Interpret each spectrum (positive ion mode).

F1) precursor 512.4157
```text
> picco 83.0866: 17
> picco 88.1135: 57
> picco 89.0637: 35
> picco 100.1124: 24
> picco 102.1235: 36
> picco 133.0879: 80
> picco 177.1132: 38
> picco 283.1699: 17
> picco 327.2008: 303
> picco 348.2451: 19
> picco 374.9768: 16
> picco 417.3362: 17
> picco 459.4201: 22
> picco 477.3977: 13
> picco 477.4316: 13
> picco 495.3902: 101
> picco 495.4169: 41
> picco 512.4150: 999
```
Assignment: Best ion formula, uncertain: C26H58NO8+. A better scan would help confirm this. tR 3.0 min.
Fragment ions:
- 83.0866 C6H11+
- 177.1132 C8H17O4+
- 327.2008 C14H31O8+
- 495.3902 C26H55O8+ (NH3 lost)
- 512.4150 precursor

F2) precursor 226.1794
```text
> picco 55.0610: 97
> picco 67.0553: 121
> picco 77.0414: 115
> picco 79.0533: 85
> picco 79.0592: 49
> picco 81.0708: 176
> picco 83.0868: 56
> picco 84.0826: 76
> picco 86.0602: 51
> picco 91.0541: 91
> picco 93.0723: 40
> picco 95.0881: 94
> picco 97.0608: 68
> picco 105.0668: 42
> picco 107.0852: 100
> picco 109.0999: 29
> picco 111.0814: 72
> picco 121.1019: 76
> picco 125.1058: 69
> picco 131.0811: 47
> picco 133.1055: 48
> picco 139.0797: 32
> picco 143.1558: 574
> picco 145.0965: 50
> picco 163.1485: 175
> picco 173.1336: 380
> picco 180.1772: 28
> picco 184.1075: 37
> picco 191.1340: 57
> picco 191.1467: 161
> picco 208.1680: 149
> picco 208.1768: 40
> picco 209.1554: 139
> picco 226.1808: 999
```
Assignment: The ion is C13H24NO2+. A better scan would help confirm this. tR 3.0 min.

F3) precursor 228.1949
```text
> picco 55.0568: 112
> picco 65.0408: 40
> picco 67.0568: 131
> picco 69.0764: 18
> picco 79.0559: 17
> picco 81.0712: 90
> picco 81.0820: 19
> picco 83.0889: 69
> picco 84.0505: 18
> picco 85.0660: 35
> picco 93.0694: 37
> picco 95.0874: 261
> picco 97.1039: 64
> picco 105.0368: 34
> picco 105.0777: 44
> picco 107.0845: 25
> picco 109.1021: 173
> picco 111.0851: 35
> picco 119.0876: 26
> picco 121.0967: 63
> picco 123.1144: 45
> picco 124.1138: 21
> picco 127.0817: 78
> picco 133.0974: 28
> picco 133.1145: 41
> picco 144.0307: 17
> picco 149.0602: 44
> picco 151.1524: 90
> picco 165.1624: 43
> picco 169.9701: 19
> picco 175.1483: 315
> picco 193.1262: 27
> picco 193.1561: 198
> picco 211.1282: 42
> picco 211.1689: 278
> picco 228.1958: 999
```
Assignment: The ion is C13H26NO2+. A better scan would help confirm this. tR 3.0 min.

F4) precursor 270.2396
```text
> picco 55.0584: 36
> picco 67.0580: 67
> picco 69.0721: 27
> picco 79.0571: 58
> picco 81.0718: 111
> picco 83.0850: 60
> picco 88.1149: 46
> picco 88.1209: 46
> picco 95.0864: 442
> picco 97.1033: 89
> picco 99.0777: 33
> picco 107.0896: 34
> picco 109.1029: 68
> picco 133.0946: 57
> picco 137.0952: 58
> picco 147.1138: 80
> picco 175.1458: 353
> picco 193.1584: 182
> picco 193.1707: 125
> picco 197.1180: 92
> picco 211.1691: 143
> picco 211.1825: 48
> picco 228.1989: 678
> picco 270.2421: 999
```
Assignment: Unassigned. tR 3.0 min.

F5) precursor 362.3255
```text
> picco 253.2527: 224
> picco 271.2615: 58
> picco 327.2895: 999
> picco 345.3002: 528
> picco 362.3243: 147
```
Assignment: Probably MG 17:0, C20H40O4, as [M+NH4]+. tR 3.1 min.
Fragment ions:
- 253.2527 C17H33O+
- 271.2615 C17H35O2+ (C3H9NO2 lost)
- 327.2895 C20H39O3+ (H2O + NH3 lost)
- 345.3002 C20H41O4+ (NH3 lost)
- 362.3243 precursor

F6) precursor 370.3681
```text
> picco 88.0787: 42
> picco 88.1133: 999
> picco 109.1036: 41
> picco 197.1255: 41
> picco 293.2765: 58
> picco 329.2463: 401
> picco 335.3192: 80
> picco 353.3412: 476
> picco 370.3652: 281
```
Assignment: The ion is C23H48NO2+. A better scan would help confirm this. tR 3.1 min.

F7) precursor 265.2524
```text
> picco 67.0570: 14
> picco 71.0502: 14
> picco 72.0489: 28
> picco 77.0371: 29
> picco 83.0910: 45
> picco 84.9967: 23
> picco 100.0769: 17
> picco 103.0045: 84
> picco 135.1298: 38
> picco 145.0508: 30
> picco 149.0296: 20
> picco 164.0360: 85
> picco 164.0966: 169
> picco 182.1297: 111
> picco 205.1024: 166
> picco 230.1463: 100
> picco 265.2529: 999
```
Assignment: Best ion formula, uncertain: C18H33O+. A better scan would help confirm this. tR 3.1 min.

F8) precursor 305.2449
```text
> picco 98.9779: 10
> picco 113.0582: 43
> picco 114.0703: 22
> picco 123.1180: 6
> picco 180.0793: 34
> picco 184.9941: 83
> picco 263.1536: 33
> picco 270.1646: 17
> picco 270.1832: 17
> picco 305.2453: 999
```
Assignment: Best ion formula, uncertain: C18H34NaO2+. Another ion of the same compound would help confirm this. tR 3.1 min.

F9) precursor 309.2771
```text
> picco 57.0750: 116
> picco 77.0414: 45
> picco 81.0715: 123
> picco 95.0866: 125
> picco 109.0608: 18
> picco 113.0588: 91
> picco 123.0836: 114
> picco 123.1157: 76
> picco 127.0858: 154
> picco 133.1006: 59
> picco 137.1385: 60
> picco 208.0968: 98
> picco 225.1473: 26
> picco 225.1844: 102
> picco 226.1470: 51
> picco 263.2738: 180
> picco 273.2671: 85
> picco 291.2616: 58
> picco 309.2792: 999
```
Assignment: C20H37O2+; most likely C20H36O2 as [M+H]+. No structure assigned. tR 3.1 min.

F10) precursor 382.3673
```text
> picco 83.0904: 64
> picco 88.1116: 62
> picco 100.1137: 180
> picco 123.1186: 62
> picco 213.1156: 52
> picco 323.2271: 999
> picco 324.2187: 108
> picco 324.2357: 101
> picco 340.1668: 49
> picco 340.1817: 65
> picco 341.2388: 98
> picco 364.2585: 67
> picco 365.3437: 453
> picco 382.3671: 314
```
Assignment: Best ion formula, uncertain: C24H48NO2+. A better scan would help confirm this. tR 3.1 min.

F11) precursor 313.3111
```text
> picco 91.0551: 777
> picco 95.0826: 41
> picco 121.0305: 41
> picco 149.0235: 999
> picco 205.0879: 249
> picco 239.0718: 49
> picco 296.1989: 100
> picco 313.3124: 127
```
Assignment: Best ion formula, uncertain: C20H41O2+. Some main peaks are unassigned, so the spectrum may be mixed. tR 3.1 min.

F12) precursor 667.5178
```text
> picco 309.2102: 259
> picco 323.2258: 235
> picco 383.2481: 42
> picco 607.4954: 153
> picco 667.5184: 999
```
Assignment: Tentative formulas, best first: C36H77O6P2+ 0.29. Losses from the precursor: C2H4O2 to 607.4954. tR 3.1 min.

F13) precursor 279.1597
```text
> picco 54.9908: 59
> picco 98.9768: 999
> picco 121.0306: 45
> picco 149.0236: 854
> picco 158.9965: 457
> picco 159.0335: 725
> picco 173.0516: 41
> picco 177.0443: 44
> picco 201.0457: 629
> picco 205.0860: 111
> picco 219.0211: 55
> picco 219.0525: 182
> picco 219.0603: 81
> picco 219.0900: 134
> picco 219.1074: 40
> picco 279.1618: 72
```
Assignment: Likely calcium adduct ion: CaC10H27N2O4+. tR 3.2 min.

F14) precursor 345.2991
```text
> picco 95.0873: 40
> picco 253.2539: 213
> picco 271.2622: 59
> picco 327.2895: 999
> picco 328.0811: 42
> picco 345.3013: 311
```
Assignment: A weak lead: MG 17:0, C20H40O4, [M+H]+. tR 3.2 min.
Fragment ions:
- 253.2539 C17H33O+ (C3H8O3 lost)
- 271.2622 C17H35O2+ (C3H6O2 lost)
- 327.2895 C20H39O3+ (H2O lost)
- 345.3013 precursor

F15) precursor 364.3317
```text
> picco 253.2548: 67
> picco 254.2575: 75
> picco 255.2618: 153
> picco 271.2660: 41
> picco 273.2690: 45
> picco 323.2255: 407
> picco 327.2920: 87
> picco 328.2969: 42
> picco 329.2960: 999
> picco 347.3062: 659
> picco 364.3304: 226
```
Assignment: Losses from the precursor: NH3 to 347.3062, H2O + NH3 to 329.2960. tR 3.2 min.

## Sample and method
Species: Mus musculus
Health: diabetic
Genotype: db/db
Enos background: +/+
Material: plasma
Title: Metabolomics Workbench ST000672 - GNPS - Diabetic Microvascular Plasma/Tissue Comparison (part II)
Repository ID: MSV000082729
